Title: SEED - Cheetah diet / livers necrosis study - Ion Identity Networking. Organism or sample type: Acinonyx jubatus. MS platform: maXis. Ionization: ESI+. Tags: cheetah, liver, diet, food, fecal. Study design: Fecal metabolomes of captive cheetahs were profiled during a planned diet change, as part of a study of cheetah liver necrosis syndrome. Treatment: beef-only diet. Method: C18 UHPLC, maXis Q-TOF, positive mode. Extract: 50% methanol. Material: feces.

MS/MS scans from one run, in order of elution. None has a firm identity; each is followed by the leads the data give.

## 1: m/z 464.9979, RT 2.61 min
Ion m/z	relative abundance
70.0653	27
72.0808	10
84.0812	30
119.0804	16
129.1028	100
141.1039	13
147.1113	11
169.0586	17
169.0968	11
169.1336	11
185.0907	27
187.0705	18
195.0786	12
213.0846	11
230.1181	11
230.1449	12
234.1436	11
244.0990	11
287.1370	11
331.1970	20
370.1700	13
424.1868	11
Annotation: Small ions: 169.1336 C9H17N2O+, 147.1113 C6H15N2O2+, 119.0804 C4H11N2O2+, 84.0812 C5H10N+, 72.0808 C4H10N+, 70.0653 C4H8N+. Formula: undetermined. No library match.

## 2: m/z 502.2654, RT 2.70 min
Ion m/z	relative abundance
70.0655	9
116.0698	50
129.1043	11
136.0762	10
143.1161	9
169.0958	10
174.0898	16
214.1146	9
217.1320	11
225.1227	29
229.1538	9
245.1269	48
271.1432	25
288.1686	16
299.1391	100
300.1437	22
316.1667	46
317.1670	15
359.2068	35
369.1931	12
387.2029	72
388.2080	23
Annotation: Tentative composition C25H36N5O6+.
Assigned peaks: m/z 70.0655 C4H8N+; m/z 116.0698 C5H10NO2+; m/z 169.0958 C8H13N2O2+; m/z 174.0898 C11H12NO+; m/z 217.1320 C13H17N2O+; m/z 225.1227 C11H17N2O3+; m/z 229.1538 C11H21N2O3+; m/z 245.1269 C14H17N2O2+; m/z 271.1432 C16H19N2O2+; m/z 288.1686 C16H22N3O2+; m/z 299.1391 C17H19N2O3+; m/z 316.1667 C22H22NO+; m/z 317.1670 C12H23N5O5+•; m/z 359.2068 C19H27N4O3+

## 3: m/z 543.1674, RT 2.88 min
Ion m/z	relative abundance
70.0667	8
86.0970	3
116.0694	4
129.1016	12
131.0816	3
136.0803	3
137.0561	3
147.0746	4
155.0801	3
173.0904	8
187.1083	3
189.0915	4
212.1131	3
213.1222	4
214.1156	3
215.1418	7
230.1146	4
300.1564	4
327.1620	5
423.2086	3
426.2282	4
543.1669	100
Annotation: Small ions: 173.0904 C7H13N2O3+, 116.0694 C5H10NO2+. Formula: undetermined. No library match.

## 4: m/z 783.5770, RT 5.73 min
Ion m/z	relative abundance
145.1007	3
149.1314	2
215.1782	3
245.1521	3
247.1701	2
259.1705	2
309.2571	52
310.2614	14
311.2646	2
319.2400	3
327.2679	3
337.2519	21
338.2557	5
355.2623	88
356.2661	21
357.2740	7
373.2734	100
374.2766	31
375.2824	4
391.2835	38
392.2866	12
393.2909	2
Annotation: [M+H]+ of C48H78O8; a weak lead is CC(CCC(=O)O)C1CCC2C3C(O)CC4CC(OC(=O)CCC(C)C5CCC6C7C(O)CC8CC(O)CCC8(C)C7CC(O)C56C)CCC4(C)C3CCC12C or something close to it. This scan alone may not settle the call.
Structure candidates for C48H78O8 [M+H]+, most likely first: CC(CCC(=O)O)C1CCC2C3C(O)CC4CC(OC(=O)CCC(C)C5CCC6C7C(O)CC8CC(O)CCC8(C)C7CC(O)C56C)CCC4(C)C3CCC12C 27%; CC(CCC(=O)OC1CCC2(C)C(C1)CC(O)C1C2CC(O)C2(C)C(C(C)CCC(=O)O)CCC12)C1CCC2C3CCC4CC(O)CCC4(C)C3CC(O)C12C 7%; CC(CCC(=O)OC1CCC2(C)C(C1)CC(O)C1C2CC(O)C2(C)C(C(C)CCC(=O)O)CCC12)C1CCC2C3C(O)CC4CC(O)CCC4(C)C3CCC12C 5%; none of these 61%
Assigned peaks: m/z 309.2571 C23H33+; m/z 337.2519 C24H33O+; m/z 355.2623 C24H35O2+; m/z 373.2734 C24H37O3+; m/z 391.2835 C24H39O4+

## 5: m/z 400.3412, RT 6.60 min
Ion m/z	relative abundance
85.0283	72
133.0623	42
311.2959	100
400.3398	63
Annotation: Tentative composition C23H46NO4+.

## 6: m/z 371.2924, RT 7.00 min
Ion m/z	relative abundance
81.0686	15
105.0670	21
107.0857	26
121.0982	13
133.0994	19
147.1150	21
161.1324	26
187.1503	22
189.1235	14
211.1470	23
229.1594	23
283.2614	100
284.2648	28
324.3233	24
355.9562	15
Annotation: Small ions: 161.1324 C12H17+, 107.0857 C8H11+, 81.0686 C6H9+. Candidate ion formulas, none certain: C25H39O2+ (score 0.39, explains 39%). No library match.

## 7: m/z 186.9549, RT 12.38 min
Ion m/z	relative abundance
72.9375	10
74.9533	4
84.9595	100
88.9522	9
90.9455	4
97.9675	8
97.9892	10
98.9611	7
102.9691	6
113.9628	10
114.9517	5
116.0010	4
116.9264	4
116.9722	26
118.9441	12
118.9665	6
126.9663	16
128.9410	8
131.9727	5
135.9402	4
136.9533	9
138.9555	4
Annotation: Reads as inorganic or metal-containing ion.
